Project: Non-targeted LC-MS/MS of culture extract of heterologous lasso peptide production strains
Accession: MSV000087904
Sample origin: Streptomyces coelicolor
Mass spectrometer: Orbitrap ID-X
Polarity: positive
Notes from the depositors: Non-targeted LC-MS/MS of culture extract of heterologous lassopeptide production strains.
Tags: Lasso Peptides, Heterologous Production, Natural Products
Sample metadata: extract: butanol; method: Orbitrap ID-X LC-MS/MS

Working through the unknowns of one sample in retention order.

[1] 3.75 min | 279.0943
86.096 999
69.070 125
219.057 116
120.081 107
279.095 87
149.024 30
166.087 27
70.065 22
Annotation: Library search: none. Formula candidates: C8H15N4O7+, score 0.15. By mass alone: 120.081 C8H10N+, 86.096 C5H12N+, 69.070 C5H9+.

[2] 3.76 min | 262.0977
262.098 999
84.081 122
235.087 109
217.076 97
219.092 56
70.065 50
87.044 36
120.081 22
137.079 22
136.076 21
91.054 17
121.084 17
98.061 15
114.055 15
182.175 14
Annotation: Ion C16H12N3O+, likely [M+H]+ of C16H11N3O; structure open.

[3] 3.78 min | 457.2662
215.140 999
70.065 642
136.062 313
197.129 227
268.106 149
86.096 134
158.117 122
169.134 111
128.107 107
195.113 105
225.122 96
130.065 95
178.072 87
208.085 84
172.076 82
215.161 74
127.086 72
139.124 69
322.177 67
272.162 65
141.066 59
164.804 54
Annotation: Best ion formula, uncertain: C21H37N4O7+. Confidence 0.59.
Assigned peaks: 322.177: C16H24N3O4+; 268.106: C12H16N2O5+•; 215.140: C10H19N2O3+; 197.129: C10H17N2O2+; 195.113: C10H15N2O2+; 172.076: C11H10NO+; 169.134: C9H17N2O+; 158.117: C8H16NO2+; 141.066: C6H9N2O2+; 139.124: C8H15N2+; 130.065: C9H8N+; 128.107: C7H14NO+; 127.086: C6H11N2O+; 86.096: C5H12N+; 70.065: C4H8N+

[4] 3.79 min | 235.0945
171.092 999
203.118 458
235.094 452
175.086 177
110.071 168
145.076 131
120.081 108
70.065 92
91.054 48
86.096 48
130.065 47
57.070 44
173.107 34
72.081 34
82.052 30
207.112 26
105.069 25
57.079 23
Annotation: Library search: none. No confident formula. By mass alone: 171.092 C11H11N2+, 145.076 C9H9N2+, 110.071 C5H8N3+, 70.065 C4H8N+.

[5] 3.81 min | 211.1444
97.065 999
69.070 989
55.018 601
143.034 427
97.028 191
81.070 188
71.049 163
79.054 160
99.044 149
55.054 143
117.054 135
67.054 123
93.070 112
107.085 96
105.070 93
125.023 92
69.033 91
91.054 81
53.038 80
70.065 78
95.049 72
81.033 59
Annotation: Ion C11H19N2O2+, likely [M+H]+ of C11H18N2O2; structure open. Confidence 0.72.
Assigned peaks: 107.085: C8H11+; 105.070: C8H9+; 99.044: C5H7O2+; 97.065: C6H9O+; 97.028: C5H5O2+; 95.049: C6H7O+; 93.070: C7H9+; 91.054: C7H7+; 81.070: C6H9+; 81.033: C5H5O+; 79.054: C6H7+; 71.049: C4H7O+; 70.065: C4H8N+; 69.070: C5H9+; 69.033: C4H5O+; 67.054: C5H7+; 55.054: C4H7+; 55.018: C3H3O+; 53.038: C4H5+

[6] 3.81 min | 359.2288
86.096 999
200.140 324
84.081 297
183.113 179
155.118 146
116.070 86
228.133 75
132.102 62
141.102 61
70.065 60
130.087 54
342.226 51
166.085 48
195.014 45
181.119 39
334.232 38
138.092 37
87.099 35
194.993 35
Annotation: Tentatively Asn-Ile-Leu, CCC(C)C(NC(=O)C(N)CC(N)=O)C(=O)NC(CC(C)C)C(=O)O or a related isomer (C16H30N4O5, [M+H]+). Class: Polypeptides. Confidence 0.51.
Assigned peaks: 228.133: C10H18N3O3+; 200.140: C9H18N3O2+; 183.113: C9H15N2O2+; 166.085: C9H12NO2+; 155.118: C8H15N2O+; 141.102: C7H13N2O+; 132.102: C6H14NO2+; 130.087: C6H12NO2+; 116.070: C5H10NO2+; 86.096: C5H12N+; 84.081: C5H10N+; 70.065: C4H8N+

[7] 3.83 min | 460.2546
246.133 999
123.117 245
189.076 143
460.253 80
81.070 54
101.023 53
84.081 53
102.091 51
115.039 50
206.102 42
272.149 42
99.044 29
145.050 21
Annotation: Ion C22H38NO9+, likely [M+H]+ of C22H37NO9; structure open. Confidence 0.86.
Possible structures for C22H37NO9 [M+H]+ (probability): COC(=O)CCC(=O)OC1CC(C)(C)N(CCOC(=O)CCC(=O)OCCO)C(C)(C)C1 (in silico) 0.20; not listed 0.80
Assigned peaks: 460.253: C22H38NO9+ precursor; 272.149: C13H22NO5+; 246.133: C11H20NO5+; 206.102: C8H16NO5+; 189.076: C8H13O5+; 123.117: C9H15+; 115.039: C5H7O3+; 102.091: C5H12NO+; 101.023: C4H5O3+; 84.081: C5H10N+; 81.070: C6H9+

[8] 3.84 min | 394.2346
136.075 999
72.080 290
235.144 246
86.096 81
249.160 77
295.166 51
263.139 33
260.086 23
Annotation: Tentatively Tyr-Val-Leu, CC(C)CC(NC(=O)C(NC(=O)C(N)Cc1ccc(O)cc1)C(C)C)C(=O)O or a related isomer (C20H31N3O5, [M+H]+). Confidence 0.52.
Possible structures for C20H31N3O5 [M+H]+ (probability): Tyr-Val-Leu, CC(C)CC(NC(=O)C(NC(=O)C(N)Cc1ccc(O)cc1)C(C)C)C(=O)O 0.25; Tyr-Val-Ile, CCC(C)C(NC(=O)C(NC(=O)C(N)Cc1ccc(O)cc1)C(C)C)C(=O)O 0.07; not listed 0.68
Assigned peaks: 295.166: C15H23N2O4+; 249.160: C14H21N2O2+; 235.144: C13H19N2O2+; 136.075: C8H10NO+; 86.096: C5H12N+; 72.080: C4H10N+
